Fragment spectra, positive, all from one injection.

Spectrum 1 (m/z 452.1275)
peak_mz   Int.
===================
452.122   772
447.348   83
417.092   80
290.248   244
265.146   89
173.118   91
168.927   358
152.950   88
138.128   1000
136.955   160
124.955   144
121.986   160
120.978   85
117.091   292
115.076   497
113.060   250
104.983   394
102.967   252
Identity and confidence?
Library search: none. No confident formula. Small ions: 173.118 C9H17O3+, 138.128 C9H16N+, 117.091 C6H13O2+, 115.076 C6H11O2+, 113.060 C6H9O2+. Elutes at 505 s.

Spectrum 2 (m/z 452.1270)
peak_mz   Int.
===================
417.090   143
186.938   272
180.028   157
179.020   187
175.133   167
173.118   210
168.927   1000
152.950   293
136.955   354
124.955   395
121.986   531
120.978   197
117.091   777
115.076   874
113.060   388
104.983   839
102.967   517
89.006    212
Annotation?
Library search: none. No confident formula. Precursor loses H2O + NH3 to 417.090. Small ions: 173.118 C9H17O3+, 117.091 C6H13O2+, 115.076 C6H11O2+, 113.060 C6H9O2+. Elutes at 512 s.

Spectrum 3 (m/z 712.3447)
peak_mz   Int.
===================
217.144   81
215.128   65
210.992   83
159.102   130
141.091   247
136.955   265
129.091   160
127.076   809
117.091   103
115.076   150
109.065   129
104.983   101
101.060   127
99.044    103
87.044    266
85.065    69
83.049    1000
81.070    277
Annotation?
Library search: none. Formula candidates: C28H60NO15P2+, score 0.12. Small ions: 159.102 C8H15O3+, 141.091 C8H13O2+, 129.091 C7H13O2+, 127.076 C7H11O2+, 117.091 C6H13O2+, 115.076 C6H11O2+, 109.065 C7H9O+, 101.060 C5H9O2+, 99.044 C5H7O2+, 87.044 C4H7O2+, 85.065 C5H9O+, 83.049 C5H7O+, 81.070 C6H9+. Elutes at 507 s.

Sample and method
Source given for the study: environmental samples
Instrument: Q Exactive
Setting: coral reef, Moorea
Material: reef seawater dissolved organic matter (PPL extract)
Extract: solid-phase extraction (PPL)
Data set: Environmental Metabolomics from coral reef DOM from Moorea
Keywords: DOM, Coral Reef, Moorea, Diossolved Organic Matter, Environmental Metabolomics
